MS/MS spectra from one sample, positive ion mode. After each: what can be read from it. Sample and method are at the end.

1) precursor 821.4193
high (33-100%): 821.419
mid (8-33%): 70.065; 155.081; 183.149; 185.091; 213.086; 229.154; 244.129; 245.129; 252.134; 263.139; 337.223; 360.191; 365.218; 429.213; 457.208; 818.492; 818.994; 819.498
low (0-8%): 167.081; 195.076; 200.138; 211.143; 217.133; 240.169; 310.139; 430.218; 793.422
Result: Precursor loses CO to 793.422. Ion formula probably C41H57N8O10+. It comes off at 7.4 min.

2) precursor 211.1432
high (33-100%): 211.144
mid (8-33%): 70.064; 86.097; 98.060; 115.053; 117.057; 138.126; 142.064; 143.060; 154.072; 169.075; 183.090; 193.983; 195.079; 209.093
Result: Ion C11H19N2O2+, likely [M+H]+ of C11H18N2O2; structure open. It comes off at 7.5 min.

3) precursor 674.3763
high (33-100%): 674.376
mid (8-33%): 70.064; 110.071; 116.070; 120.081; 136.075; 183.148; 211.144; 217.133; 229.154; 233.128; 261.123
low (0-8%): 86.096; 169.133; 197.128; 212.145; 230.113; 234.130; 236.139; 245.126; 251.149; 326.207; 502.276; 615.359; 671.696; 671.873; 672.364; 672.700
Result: Fragments with one fitting formula: 136.075 C8H10NO+, 120.081 C8H10N+, 116.070 C5H10NO2+, 86.096 C5H12N+, 70.064 C4H8N+. No formula scored well. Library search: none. It comes off at 7.5 min.

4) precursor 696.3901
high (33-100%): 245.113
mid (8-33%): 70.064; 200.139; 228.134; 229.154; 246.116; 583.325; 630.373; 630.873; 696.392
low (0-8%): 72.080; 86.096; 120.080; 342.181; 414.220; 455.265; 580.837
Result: Ion formula probably C32H54N7O10+. A better scan would help confirm this. It comes off at 7.6 min.

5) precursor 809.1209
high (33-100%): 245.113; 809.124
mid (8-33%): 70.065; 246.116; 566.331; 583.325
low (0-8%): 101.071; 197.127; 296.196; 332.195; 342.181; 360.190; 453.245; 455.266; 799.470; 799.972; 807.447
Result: Fragments with one fitting formula: 101.071 C4H9N2O+, 70.065 C4H8N+. No formula scored well. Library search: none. It comes off at 7.6 min.

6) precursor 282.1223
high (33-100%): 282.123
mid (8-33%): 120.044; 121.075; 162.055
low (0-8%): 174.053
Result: Ion C16H16N3O2+, likely [M+H]+ of C16H15N3O2; structure open. It comes off at 7.6 min.

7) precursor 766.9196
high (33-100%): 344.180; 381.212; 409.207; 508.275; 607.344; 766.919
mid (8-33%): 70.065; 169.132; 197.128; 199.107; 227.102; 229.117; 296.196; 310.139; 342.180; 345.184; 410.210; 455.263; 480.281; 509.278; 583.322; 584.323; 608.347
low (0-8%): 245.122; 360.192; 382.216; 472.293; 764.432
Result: Fragments with one fitting formula: 70.065 C4H8N+. No formula scored well. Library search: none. It comes off at 7.7 min.

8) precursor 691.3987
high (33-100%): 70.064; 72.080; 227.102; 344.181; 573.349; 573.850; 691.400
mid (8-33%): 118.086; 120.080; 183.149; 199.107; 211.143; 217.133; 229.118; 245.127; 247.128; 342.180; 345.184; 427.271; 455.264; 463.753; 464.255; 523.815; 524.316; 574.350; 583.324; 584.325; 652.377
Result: Fragments with one fitting formula: 120.080 C8H10N+, 118.086 C5H12NO2+, 72.080 C4H10N+, 70.064 C4H8N+. No formula scored well. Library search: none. It comes off at 7.8 min.

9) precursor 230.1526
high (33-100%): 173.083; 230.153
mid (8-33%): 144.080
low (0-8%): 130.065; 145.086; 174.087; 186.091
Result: Tentatively 3-Methyl-2-pentyl-1H-quinolin-4-one, CCCCCc1[nH]c2ccccc2c(=O)c1C (C15H19NO, [M+H]+). Class: Quinolines and derivatives. It comes off at 7.8 min.
Ranked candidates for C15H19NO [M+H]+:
3-Methyl-2-pentyl-1H-quinolin-4-one, CCCCCc1[nH]c2ccccc2c(=O)c1C, p=62%
1-Methyl-2-pentyl-4(1H)-quinolinone, CCCCCc1cc(=O)c2ccccc2n1C, p=4%
2-methyl-3-pentyl-1H-quinolin-4-one, CCCCCc1c(C)[nH]c2ccccc2c1=O, p=4%
none of these, p=30%

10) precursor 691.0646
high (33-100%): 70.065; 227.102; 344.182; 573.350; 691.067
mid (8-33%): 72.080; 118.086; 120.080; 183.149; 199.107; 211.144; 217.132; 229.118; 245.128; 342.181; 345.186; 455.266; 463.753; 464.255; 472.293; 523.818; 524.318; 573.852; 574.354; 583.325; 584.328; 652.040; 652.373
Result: Fragments with one fitting formula: 120.080 C8H10N+, 118.086 C5H12NO2+, 72.080 C4H10N+, 70.065 C4H8N+. No formula scored well. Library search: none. It comes off at 7.8 min.

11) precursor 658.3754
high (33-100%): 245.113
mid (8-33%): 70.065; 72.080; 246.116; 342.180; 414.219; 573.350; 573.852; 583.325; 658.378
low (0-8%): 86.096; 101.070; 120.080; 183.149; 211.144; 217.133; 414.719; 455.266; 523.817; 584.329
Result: Fragments with one fitting formula: 120.080 C8H10N+, 101.070 C4H9N2O+, 86.096 C5H12N+, 72.080 C4H10N+, 70.065 C4H8N+. No formula scored well. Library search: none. It comes off at 7.8 min.

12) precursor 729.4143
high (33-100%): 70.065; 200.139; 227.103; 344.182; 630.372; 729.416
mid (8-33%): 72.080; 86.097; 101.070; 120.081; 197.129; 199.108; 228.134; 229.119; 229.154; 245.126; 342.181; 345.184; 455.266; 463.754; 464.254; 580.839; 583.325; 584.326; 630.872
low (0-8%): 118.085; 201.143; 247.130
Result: Fragments with one fitting formula: 120.081 C8H10N+, 101.070 C4H9N2O+, 86.097 C5H12N+, 72.080 C4H10N+, 70.065 C4H8N+. No formula scored well. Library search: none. It comes off at 7.8 min.

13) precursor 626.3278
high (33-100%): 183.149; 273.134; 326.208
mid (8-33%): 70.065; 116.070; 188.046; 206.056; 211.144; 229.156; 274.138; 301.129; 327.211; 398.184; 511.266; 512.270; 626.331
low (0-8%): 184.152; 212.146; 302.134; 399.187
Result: Ion C31H44N7O7+, likely [M+H]+ of C31H43N7O7; structure open. It comes off at 7.8 min.

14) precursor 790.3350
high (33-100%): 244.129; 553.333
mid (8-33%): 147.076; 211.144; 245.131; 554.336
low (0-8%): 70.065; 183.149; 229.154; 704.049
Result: Fragments with one fitting formula: 147.076 C5H11N2O3+, 70.065 C4H8N+. No formula scored well. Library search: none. It comes off at 8.0 min.

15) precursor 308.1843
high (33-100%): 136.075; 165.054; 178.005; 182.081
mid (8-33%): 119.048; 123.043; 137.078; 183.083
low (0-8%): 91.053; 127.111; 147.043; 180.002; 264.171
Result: Main product ions: 182.081 C9H12NO3+, 136.075 C8H10NO+. Tentatively Tyr-C8:0, CCCCCCCC(=O)NC(Cc1ccc(O)cc1)C(=O)O (C17H25NO4, [M+H]+). Class: Carboxylic acids and derivatives. It comes off at 8.1 min.
Ranked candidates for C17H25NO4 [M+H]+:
Tyr-C8:0, CCCCCCCC(=O)NC(Cc1ccc(O)cc1)C(=O)O, p=69%
none of these, p=31%

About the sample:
Organism: Burkholderia
Mass spectrometer: impact
Extract: solid-phase extraction
Time: 48 h
Medium: LB
Title: Burkholderia trimethoprim LB
Repository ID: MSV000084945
